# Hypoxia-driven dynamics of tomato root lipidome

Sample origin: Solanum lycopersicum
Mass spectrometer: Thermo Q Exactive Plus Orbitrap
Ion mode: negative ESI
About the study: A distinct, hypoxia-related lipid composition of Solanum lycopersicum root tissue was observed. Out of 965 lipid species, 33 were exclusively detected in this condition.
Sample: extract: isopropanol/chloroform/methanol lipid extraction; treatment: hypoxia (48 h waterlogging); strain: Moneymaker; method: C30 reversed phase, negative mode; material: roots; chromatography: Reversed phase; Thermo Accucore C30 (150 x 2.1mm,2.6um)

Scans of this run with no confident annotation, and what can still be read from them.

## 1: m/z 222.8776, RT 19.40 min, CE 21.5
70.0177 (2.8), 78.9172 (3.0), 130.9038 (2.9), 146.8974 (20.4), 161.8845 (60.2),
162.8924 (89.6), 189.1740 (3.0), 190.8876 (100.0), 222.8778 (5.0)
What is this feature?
Likely inorganic or metal-containing ion.

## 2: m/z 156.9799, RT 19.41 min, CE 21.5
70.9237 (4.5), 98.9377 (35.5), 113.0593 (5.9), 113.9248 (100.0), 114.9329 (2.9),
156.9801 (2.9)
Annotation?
Likely inorganic or metal-containing ion.

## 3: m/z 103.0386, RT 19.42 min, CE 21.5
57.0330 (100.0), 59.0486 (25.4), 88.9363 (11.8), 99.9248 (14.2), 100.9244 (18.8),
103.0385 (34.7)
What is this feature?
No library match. Formula: undetermined. Mass differences fit CO2 to 59.0486, CH2O2 to 57.0330.

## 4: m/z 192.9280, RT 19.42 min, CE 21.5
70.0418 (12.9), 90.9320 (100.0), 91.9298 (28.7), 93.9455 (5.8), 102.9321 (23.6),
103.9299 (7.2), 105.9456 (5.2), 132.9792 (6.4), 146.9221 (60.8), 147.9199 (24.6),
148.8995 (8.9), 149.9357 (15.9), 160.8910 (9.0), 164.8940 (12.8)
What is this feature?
Likely inorganic or metal-containing ion.

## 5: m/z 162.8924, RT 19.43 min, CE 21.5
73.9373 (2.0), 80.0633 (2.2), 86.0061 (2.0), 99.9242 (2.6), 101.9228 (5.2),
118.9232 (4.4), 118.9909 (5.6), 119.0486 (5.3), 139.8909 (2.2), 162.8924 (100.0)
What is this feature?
Likely inorganic or metal-containing ion. A better scan would help confirm this.

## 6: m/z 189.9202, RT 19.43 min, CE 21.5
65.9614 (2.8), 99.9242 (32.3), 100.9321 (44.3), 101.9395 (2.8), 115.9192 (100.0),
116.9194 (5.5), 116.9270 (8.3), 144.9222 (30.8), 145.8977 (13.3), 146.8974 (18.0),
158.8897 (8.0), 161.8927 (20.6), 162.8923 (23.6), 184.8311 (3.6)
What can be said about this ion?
Likely inorganic or metal-containing ion.

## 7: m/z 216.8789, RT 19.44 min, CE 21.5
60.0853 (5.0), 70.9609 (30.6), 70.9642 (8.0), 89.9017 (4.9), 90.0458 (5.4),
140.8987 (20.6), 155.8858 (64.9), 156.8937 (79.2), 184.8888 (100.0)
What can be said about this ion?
Likely inorganic or metal-containing ion.

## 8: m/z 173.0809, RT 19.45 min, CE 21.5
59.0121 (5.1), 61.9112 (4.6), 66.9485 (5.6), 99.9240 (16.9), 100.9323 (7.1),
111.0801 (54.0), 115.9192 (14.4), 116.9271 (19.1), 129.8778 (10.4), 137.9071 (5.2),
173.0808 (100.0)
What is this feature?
Likely inorganic or metal-containing ion. A better scan would help confirm this.

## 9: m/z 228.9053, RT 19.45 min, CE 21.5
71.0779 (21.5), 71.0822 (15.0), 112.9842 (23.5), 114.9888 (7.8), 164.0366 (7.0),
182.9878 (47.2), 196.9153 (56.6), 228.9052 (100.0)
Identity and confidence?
Likely inorganic or metal-containing ion. The spectrum may be mixed.

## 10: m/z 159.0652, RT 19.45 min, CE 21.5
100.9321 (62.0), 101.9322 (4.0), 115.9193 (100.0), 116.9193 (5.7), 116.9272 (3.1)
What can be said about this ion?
Likely inorganic or metal-containing ion. The spectrum may be mixed.

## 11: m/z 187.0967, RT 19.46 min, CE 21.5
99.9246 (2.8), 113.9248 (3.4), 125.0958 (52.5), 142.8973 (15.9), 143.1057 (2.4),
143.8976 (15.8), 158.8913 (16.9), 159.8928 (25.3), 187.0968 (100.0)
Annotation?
Likely inorganic or metal-containing ion. A better scan would help confirm this.

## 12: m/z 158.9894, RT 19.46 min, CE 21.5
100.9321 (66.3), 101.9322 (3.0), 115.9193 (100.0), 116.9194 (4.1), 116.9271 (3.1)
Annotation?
Likely inorganic or metal-containing ion. The spectrum may be mixed.

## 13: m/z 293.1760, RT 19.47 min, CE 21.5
71.0123 (10.3), 76.9523 (11.6), 99.9313 (9.7), 112.9839 (19.7), 217.8460 (10.5),
220.1464 (15.1) C14H20O2-•, 221.1545 (69.8) C14H21O2- loss of C3H4O2, 236.1051 (100.0) C13H16O4-•, 260.8776 (44.9), 293.1767 (49.1) C17H25O4- precursor
Identity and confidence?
Likely formula C17H26O4 ([M-H]-, ion C17H25O4-). A better scan would help confirm this.

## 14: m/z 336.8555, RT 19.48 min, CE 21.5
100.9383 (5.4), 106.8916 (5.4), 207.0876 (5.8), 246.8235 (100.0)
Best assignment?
Likely inorganic or metal-containing ion.

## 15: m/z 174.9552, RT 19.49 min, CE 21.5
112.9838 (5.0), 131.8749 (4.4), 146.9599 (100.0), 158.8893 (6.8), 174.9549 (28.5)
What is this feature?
Likely inorganic or metal-containing ion.

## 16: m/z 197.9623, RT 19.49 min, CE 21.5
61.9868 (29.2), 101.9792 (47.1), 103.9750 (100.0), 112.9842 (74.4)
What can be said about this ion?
Likely inorganic or metal-containing ion.

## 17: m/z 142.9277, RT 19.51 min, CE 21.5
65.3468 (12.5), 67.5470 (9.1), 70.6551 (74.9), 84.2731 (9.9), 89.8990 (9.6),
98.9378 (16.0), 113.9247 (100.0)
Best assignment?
Likely inorganic or metal-containing ion. A better scan would help confirm this.

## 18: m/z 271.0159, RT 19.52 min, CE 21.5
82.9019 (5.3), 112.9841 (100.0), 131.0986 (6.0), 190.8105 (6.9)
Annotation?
Likely inorganic or metal-containing ion.

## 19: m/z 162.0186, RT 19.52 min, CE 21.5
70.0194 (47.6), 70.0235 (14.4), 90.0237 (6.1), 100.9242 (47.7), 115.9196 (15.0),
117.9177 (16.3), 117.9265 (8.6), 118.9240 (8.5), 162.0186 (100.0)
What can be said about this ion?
Likely inorganic or metal-containing ion. A better scan would help confirm this.

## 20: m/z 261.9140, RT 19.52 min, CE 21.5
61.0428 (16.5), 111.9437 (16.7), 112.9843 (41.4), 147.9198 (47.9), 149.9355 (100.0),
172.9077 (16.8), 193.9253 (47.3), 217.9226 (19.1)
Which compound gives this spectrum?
Likely inorganic or metal-containing ion.

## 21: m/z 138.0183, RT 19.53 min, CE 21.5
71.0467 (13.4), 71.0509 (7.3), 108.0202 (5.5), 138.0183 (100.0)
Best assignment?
Likely inorganic or metal-containing ion. A better scan would help confirm this.

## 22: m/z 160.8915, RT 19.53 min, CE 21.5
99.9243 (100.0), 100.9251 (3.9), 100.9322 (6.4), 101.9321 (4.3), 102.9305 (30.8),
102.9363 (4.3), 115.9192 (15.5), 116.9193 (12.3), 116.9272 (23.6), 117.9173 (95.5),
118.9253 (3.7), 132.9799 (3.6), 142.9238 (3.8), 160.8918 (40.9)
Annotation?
Likely inorganic or metal-containing ion. The spectrum may be mixed.

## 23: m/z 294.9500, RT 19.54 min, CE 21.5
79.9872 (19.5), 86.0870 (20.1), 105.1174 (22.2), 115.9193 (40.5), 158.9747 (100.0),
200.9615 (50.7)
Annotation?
Likely inorganic or metal-containing ion.

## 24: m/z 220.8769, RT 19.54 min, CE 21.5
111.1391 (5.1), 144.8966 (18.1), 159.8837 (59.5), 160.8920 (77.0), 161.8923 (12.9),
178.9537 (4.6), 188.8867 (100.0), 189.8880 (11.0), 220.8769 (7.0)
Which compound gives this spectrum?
Likely inorganic or metal-containing ion.

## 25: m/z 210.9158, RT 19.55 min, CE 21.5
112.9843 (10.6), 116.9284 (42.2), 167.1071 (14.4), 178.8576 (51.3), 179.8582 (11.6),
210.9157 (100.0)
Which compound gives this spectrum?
Likely inorganic or metal-containing ion.

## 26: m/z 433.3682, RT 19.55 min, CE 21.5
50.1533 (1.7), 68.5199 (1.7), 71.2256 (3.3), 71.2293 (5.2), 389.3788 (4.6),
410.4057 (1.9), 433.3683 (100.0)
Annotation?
Composition C28H49O3-; not identified further. A better scan would help confirm this.

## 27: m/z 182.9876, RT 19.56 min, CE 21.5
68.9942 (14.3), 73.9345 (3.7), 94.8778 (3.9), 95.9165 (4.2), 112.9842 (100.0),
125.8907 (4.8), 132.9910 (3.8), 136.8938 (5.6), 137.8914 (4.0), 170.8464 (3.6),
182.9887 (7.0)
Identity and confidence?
Likely inorganic or metal-containing ion.

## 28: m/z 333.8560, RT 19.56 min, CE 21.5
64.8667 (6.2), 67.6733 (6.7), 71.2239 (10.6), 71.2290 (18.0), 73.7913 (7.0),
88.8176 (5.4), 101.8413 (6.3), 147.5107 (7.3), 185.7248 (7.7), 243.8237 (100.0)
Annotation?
Likely inorganic or metal-containing ion. A better scan would help confirm this.

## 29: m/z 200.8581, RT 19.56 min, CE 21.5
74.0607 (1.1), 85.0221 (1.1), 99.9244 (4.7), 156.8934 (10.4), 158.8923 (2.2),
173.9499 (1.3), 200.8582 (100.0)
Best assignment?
Likely inorganic or metal-containing ion.
